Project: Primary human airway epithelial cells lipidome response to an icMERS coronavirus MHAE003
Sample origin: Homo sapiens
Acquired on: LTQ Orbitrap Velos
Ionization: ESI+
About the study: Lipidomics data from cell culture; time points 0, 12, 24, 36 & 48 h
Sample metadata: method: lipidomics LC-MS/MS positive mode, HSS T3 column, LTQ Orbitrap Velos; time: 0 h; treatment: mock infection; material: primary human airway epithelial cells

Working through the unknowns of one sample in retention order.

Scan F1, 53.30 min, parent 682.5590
(252.269,133) (C17H34N+)
(264.269,999) (C18H34N+)
(265.272,43)
(282.279,130) (C18H36NO+)
(504.515,40) (C34H66NO+)
ID: Tentatively the lipid HexCer 34:1;O2 (C40H77NO8, [M+H-H2O]+). Confidence 0.60.

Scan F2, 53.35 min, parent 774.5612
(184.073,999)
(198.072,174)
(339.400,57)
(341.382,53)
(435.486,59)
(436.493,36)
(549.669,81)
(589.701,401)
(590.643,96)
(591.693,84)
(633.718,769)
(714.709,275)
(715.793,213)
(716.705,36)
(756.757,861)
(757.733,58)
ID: Likely the lipid PC 34:2;O (C42H80NO9P, [M+H]+). Much of the strong signal is not assigned to this ion.

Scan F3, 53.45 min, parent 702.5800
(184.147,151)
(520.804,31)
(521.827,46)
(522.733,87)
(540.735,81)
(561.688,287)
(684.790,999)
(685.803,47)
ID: Best ion formula, uncertain: C40H78NO8+. What was isolated is the M+2 isotope of that ion.

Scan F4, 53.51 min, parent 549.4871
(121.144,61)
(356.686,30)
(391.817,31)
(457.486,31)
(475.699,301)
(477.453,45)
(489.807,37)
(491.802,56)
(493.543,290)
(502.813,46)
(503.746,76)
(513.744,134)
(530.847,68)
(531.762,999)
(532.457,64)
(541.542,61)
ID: Ion formula C35H65O4+; adduct and structure open. This scan alone may not settle the call.

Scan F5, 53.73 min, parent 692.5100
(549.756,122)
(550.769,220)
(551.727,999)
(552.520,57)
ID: Likely inorganic or metal-containing ion. Confidence 0.65.

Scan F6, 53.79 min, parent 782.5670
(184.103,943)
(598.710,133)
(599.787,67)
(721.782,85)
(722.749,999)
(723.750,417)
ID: Best ion formula, uncertain: C44H81NO8P+. Much of the strong signal is not assigned to this ion.

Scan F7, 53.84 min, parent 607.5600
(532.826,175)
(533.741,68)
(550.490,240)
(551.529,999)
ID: Likely inorganic or metal-containing ion. Confidence 0.65.

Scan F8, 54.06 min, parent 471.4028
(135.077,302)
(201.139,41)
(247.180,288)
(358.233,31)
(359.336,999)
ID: Best ion formula, uncertain: C28H55O5+. This scan alone may not settle the call. Much of the strong signal is not assigned to this ion.

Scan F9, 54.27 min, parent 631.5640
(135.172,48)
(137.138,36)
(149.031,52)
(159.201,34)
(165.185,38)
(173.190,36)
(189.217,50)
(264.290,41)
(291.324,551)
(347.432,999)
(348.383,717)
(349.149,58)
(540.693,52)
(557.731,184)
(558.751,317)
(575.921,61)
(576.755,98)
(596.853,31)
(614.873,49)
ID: Ion formula C41H75O4+; adduct and structure open. This scan alone may not settle the call.

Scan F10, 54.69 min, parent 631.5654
(91.054,25) (C7H7+)
(93.070,64) (C7H9+)
(95.086,613) (C7H11+)
(97.101,190) (C7H13+)
(105.070,25) (C8H9+)
(107.086,67) (C8H11+)
(109.101,389) (C8H13+)
(111.117,96) (C8H15+)
(113.096,26) (C7H13O+)
(119.086,34) (C9H11+)
(121.101,115) (C9H13+)
(123.117,210) (C9H15+)
(133.101,45) (C10H13+)
(135.117,78) (C10H15+)
(137.132,91) (C10H17+)
(139.111,33) (C9H15O+)
(147.117,51) (C11H15+)
(149.132,53) (C11H17+)
(151.148,42) (C11H19+)
(161.132,52) (C12H17+)
(165.164,42) (C12H21+)
(175.148,42) (C13H19+)
(177.164,26) (C13H21+)
(191.179,31) (C14H23+)
(267.268,83) (C18H35O+)
(273.256,41) (C20H33+)
(291.268,122) (C20H35O+)
(631.565,999) (C41H75O4+ precursor)
ID: Best ion formula, uncertain: C41H75O4+.

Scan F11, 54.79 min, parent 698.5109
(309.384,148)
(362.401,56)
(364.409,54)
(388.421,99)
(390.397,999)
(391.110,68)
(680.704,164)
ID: Ion formula C39H73NO7P+; adduct and structure open. This scan alone may not settle the call.

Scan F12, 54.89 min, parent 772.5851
(184.133,999) (C10H18NO2+)
(434.492,58)
(631.829,37)
(754.843,58)
ID: C43H83NO8P+; most likely C43H82NO8P as [M+H]+. No structure assigned. Class: Glycerophospholipids. This scan alone may not settle the call. Confidence 0.92.

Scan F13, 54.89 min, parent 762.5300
(184.073,999) (C5H15NO4P+)
(185.077,196)
(186.077,192)
(187.081,48)
ID: C40H77NO10P+; most likely C40H76NO10P as [M+H]+. No structure assigned. Class: Glycerophospholipids. Confidence 0.97.

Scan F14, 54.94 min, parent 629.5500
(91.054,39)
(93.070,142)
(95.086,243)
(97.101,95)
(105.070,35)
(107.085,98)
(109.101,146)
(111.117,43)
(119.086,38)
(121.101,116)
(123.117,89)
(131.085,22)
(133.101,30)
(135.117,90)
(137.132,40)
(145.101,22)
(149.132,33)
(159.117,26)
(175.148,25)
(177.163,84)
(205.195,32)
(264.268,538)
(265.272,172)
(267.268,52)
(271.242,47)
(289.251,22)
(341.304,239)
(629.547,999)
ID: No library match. Formula: undetermined. Low-mass fragments fit 149.132 C11H17+, 137.132 C10H17+, 135.117 C10H15+, 133.101 C10H13+, 123.117 C9H15+, 121.101 C9H13+, 119.086 C9H11+, 111.117 C8H15+, 109.101 C8H13+, 107.085 C8H11+, 105.070 C8H9+, 97.101 C7H13+, 95.086 C7H11+, 93.070 C7H9+, 91.054 C7H7+.

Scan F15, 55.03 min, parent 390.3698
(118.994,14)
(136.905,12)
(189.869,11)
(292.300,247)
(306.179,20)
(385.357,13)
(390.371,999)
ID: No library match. Tentative formulas, best first: C26H48NO+ 0.19.

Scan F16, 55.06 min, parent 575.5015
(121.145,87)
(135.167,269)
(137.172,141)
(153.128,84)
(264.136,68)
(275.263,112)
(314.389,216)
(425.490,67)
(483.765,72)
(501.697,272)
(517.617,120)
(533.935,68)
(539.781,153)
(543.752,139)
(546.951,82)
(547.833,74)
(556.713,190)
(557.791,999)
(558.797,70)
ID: Likely inorganic or metal-containing ion. Confidence 0.65.

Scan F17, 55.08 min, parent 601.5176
(91.054,109) (C7H7+)
(93.070,295) (C7H9+)
(95.086,999) (C7H11+)
(97.065,42) (C6H9O+)
(97.101,250) (C7H13+)
(105.070,65) (C8H9+)
(107.085,218) (C8H11+)
(109.101,457) (C8H13+)
(111.080,32)
(111.117,73) (C8H15+)
(113.096,54) (C7H13O+)
(119.086,76) (C9H11+)
(121.101,342) (C9H13+)
(123.117,173) (C9H15+)
(133.101,75) (C10H13+)
(135.117,262) (C10H15+)
(137.132,73) (C10H17+)
(139.111,53) (C9H15O+)
(147.116,60) (C11H15+)
(149.132,142) (C11H17+)
(151.148,45) (C11H19+)
(161.132,54) (C12H17+)
(163.148,75) (C12H19+)
(265.252,35)
(601.517,38) (C39H69O4+ precursor)
ID: C39H69O4+; most likely C39H70O5 as [M+H-H2O]+. No structure assigned. Confidence 0.82.

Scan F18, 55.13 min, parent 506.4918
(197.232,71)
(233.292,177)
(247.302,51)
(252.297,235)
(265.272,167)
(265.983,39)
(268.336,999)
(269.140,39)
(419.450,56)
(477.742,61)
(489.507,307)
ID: Ion formula C33H64NO2+; adduct and structure open. This scan alone may not settle the call. Much of the strong signal is not assigned to this ion.

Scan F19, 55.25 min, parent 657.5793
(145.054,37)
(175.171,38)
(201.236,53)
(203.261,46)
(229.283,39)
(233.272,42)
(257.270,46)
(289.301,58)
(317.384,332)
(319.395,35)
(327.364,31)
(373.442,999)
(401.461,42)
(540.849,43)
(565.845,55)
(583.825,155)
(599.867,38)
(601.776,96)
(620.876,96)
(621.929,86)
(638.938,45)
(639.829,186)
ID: Ion formula C43H77O4+; adduct and structure open. This scan alone may not settle the call.
